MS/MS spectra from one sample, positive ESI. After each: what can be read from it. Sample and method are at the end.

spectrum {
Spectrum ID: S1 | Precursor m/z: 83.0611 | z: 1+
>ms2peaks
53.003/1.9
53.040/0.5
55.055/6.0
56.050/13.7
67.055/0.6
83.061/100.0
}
Ion C4H7N2+, likely [M+H]+ of C4H6N2; structure open. Estimated probability 0.73. RT = 0.1 min.
Peaks: 56.050 C3H6N+; 83.061 precursor
Possible structures for C4H6N2 [M+H]+ (probability): Fomepizole, Cc1cn[nH]c1 12%; 4-methylimidazole, Cc1cnc[nH]1 6%; 1-Methylimidazole, Cn1ccnc1 5%; 2-Methylimidazole, Cc1ncc[nH]1 4%; other 73%

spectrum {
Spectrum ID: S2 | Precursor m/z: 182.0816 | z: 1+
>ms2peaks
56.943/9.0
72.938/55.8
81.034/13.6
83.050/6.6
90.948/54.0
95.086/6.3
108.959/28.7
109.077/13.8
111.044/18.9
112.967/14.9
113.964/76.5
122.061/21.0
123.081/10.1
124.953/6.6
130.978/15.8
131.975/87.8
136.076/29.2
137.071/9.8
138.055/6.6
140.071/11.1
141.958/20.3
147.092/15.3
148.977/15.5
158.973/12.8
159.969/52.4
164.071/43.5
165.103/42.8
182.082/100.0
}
Tentative composition C9H12NO3+. Much of the strong signal is not assigned to this ion. RT = 0.1 min

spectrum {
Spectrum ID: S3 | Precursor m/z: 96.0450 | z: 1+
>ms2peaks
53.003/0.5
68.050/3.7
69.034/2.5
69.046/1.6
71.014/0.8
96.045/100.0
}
Tentative composition C5H6NO+. Estimated probability 0.64. RT = 0.0 min.
Peaks: 53.003 C3HO+; 68.050 C4H6N+; 69.034 C4H5O+; 96.045 precursor

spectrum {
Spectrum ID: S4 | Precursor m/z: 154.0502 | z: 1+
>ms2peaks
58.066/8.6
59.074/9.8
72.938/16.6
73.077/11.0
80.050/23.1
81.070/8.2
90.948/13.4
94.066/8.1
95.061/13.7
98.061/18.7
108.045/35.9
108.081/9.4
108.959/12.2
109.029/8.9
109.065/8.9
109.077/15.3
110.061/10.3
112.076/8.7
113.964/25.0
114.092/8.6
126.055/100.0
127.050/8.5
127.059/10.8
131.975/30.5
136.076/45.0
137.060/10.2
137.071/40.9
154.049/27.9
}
Ion C7H8NO3+, likely [M+H]+ of C7H7NO3; structure open. RT = 0.1 min

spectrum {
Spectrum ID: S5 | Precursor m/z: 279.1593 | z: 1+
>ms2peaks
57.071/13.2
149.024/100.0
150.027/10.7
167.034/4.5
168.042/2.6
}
Ion C16H23O4+, likely [M+H]+ of C16H22O4; structure open. Estimated probability 1.00. RT = 0.0 min.
Peaks: 57.071 C4H9+; 149.024 C8H5O3+; 167.034 C8H7O4+
Possible structures for C16H22O4 [M+H]+ (probability): Dibutyl phthalate, CCCCOC(=O)c1ccccc1C(=O)OCCCC 30%; Diisobutyl phthalate, CC(C)COC(=O)c1ccccc1C(=O)OCC(C)C 11%; other 59%

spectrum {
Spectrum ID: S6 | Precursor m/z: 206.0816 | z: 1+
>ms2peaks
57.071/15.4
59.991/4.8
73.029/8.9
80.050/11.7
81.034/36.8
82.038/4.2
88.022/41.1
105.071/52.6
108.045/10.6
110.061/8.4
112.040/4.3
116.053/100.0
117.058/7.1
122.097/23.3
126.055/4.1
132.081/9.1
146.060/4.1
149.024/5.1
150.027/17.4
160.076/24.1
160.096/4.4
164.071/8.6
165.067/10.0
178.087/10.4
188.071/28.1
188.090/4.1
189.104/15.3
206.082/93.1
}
Composition C11H12NO3+; not identified further. RT = 0.1 min

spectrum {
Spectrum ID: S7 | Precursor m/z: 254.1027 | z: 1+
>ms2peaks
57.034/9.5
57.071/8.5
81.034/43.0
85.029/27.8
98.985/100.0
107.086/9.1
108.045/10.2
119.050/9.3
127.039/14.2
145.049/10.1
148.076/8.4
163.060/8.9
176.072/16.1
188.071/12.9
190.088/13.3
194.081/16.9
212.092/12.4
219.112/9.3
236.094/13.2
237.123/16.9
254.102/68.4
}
Neutral losses: H2O to 236.094, C2H2O to 212.092, C2H4O2 to 194.081, CH2O2 + H2O to 190.088. Small ions: 127.039 C6H7O3+, 119.050 C8H7O+, 108.045 C6H6NO+, 107.086 C8H11+, 85.029 C4H5O2+, 81.034 C5H5O+. RT = 0.1 min

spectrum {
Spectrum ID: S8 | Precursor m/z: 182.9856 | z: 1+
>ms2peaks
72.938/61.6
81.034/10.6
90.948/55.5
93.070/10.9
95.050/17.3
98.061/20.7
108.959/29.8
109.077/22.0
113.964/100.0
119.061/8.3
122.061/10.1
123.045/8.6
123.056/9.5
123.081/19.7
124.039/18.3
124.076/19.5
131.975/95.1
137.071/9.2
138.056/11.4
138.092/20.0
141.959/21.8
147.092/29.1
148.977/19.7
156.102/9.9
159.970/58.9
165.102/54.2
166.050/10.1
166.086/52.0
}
Not annotated. RT = 0.3 min

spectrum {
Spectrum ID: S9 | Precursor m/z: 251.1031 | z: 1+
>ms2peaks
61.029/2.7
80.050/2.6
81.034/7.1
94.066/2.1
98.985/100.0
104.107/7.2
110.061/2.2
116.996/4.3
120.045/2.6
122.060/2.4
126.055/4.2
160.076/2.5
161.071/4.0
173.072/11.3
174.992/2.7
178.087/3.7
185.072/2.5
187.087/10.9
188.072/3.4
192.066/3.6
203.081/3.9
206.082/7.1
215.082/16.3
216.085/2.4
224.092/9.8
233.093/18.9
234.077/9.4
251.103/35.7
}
Tentative composition C12H15N2O4+. Much of the strong signal is not assigned to this ion. RT = 0.1 min

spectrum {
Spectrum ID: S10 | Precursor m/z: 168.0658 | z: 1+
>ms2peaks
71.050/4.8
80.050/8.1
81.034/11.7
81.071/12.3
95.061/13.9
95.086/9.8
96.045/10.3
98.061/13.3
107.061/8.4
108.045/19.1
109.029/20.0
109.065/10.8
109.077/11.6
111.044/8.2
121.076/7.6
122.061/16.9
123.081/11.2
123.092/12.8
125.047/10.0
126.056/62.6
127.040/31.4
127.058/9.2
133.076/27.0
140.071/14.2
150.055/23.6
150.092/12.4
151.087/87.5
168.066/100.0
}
Composition C8H10NO3+; not identified further. Estimated probability 1.00. RT = 0.1 min.
Peaks: 71.050 C4H7O+; 80.050 C5H6N+; 81.034 C5H5O+; 81.071 C6H9+; 96.045 C5H6NO+; 98.061 C5H8NO+; 108.045 C6H6NO+; 109.029 C6H5O2+; 109.065 C7H9O+; 111.044 C6H7O2+; 122.061 C7H8NO+; 125.047 C6H7NO2+•; 126.056 C6H8NO2+; 127.040 C6H7O3+; 140.071 C7H10NO2+; 150.055 C8H8NO2+; 168.066 precursor

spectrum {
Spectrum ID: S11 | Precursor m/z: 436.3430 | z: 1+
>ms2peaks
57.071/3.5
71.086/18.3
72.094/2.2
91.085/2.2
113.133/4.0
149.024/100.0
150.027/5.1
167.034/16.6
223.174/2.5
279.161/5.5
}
Ion C26H46NO4+, likely [M+NH4]+ of C26H42O4; structure open. Likely class: Benzene and substituted derivatives. Estimated probability 0.93. RT = 0.1 min.
Peaks: 71.086 C5H11+; 113.133 C8H17+; 149.024 C8H5O3+; 167.034 C8H7O4+; 279.161 C16H23O4+
Possible structures for C26H42O4 [M+NH4]+ (probability): Dinonyl phthalate, CCCCCCCCCOC(=O)c1ccccc1C(=O)OCCCCCCCCC 11%; Octyl decyl phthalate, CCCCCCCCCCOC(=O)c1ccccc1C(=O)OCCCCCCCC 5%; 1-O-heptyl 2-O-undecyl benzene-1,2-dicarboxylate, CCCCCCCCCCCOC(=O)c1ccccc1C(=O)OCCCCCCC 4%; bis(2-ethylheptyl) benzene-1,2-dicarboxylate, CCCCCC(CC)COC(=O)c1ccccc1C(=O)OCC(CC)CCCCC 3%; other 77%

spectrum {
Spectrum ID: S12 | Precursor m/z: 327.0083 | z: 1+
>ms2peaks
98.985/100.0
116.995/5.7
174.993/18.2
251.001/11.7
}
Tentative composition C9H19Cl3O4P+. This spectrum alone may not be enough to confirm it. RT = 0.0 min

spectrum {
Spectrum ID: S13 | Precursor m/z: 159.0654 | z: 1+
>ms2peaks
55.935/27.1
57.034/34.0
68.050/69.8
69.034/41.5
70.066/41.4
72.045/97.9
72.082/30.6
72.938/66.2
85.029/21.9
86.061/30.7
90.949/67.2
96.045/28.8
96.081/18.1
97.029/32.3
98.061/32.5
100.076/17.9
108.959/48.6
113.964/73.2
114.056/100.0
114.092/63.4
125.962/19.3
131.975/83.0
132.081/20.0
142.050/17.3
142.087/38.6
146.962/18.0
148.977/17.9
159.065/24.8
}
Small ions: 114.056 C5H8NO2+, 98.061 C5H8NO+, 97.029 C5H5O2+, 96.081 C6H10N+, 96.045 C5H6NO+, 86.061 C4H8NO+, 85.029 C4H5O2+. RT = 0.1 min

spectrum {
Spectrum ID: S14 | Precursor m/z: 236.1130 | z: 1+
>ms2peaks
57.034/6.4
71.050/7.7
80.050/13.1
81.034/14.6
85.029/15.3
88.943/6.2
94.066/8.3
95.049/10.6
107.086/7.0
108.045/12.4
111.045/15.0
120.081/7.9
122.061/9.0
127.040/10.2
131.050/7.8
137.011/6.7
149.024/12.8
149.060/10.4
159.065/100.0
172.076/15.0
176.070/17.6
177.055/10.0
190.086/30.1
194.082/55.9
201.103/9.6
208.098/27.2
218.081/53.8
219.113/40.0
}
[M+NH4]+ of C9H14O6; best candidate, uncertain: triacetin, CC(=O)OCC(COC(C)=O)OC(C)=O. RT = 0.1 min

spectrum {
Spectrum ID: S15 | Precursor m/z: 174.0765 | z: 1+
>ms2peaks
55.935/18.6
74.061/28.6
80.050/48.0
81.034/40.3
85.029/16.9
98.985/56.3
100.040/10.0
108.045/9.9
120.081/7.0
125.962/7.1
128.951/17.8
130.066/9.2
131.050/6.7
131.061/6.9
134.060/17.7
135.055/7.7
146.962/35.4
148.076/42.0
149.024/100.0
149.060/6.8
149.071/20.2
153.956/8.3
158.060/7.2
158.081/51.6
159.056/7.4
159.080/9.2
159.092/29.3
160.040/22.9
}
Composition C7H12NO4+; not identified further. This scan alone may not settle the call. Much of the strong signal is not assigned to this ion. RT = 0.2 min

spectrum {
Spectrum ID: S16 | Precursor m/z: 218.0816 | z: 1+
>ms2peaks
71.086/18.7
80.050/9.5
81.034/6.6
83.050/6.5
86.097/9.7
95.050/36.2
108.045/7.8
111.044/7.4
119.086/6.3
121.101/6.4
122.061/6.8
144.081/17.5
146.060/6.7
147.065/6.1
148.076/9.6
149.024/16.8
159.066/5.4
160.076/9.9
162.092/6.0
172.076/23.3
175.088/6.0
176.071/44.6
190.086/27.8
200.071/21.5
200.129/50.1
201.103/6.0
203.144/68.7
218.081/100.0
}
Tentative composition C12H12NO3+. Estimated probability 0.82. RT = 0.1 min.
Peaks: 80.050 C5H6N+; 81.034 C5H5O+; 83.050 C5H7O+; 95.050 C6H7O+; 108.045 C6H6NO+; 111.044 C6H7O2+; 119.086 C9H11+; 122.061 C7H8NO+; 144.081 C10H10N+; 146.060 C9H8NO+; 148.076 C9H10NO+; 149.024 C8H5O3+; 160.076 C10H10NO+; 162.092 C10H12NO+; 172.076 C11H10NO+; 176.071 C10H10NO2+; 200.071 C12H10NO2+; 218.081 precursor

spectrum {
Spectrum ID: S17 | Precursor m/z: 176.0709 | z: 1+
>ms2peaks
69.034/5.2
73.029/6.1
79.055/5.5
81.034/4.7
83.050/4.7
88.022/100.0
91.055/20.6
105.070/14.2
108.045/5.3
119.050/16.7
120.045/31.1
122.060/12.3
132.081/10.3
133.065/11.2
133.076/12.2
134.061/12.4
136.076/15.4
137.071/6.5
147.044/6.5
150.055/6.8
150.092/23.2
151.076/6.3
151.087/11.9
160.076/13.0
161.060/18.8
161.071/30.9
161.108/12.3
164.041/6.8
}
Ion C10H10NO2+, likely [M+H]+ of C10H9NO2; structure open. Much of the strong signal is not assigned to this ion. RT = 0.2 min

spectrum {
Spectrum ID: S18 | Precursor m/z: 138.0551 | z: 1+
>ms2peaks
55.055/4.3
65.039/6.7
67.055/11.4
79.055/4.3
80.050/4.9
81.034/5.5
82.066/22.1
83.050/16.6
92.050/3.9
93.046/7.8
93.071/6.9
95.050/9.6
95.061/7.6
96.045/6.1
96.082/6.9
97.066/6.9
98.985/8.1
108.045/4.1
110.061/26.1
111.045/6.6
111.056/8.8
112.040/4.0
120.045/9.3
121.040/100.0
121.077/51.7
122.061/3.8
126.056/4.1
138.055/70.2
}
Tentative composition C7H8NO2+. RT = 0.1 min

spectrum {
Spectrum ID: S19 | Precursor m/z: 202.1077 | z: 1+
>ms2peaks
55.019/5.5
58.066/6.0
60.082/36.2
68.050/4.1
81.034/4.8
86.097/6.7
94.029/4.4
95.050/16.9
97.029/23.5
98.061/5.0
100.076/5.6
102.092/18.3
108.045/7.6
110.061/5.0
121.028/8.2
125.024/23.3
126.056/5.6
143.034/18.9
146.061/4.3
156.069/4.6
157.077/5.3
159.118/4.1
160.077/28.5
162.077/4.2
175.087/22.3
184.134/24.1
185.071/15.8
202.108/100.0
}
Tentative composition C9H16NO4+. Estimated probability 0.65. RT = 0.2 min.
Peaks: 55.019 C3H3O+; 58.066 C3H8N+; 60.082 C3H10N+; 68.050 C4H6N+; 81.034 C5H5O+; 86.097 C5H12N+; 94.029 C5H4NO+; 95.050 C6H7O+; 97.029 C5H5O2+; 98.061 C5H8NO+; 100.076 C5H10NO+; 102.092 C5H12NO+; 108.045 C6H6NO+; 110.061 C6H8NO+; 121.028 C7H5O2+; 125.024 C6H5O3+; 126.056 C6H8NO2+; 143.034 C6H7O4+; 162.077 C6H12NO4+; 202.108 precursor

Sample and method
Sample origin: Cyrtopodium glutiniferum
MS platform: Q Exactive Plus
Preparation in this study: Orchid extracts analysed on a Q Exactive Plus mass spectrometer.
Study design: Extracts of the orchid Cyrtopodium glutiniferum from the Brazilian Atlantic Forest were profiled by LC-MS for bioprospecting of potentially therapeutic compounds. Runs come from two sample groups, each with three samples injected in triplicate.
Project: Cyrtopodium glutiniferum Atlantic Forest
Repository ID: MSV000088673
